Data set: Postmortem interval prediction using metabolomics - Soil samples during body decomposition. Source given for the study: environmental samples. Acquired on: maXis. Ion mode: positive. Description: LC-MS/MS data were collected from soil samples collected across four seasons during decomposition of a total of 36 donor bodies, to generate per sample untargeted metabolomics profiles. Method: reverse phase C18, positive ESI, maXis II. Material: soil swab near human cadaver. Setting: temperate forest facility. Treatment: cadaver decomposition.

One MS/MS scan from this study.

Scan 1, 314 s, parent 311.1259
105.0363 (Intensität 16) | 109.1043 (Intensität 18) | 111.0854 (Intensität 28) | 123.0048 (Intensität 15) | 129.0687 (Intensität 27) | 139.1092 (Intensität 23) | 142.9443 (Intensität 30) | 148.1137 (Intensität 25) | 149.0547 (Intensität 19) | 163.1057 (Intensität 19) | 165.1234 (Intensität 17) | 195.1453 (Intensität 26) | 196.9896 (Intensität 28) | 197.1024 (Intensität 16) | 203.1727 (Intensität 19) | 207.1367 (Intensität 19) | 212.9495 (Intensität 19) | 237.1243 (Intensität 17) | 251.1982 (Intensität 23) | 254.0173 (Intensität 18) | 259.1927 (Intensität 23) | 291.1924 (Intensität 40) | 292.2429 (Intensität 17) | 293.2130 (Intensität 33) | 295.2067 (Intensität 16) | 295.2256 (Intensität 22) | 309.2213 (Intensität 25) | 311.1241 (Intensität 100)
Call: Best ion formula, uncertain: C14H19N2O6+. This spectrum alone may not be enough to confirm it. Some main peaks are unassigned, so the spectrum may be mixed.
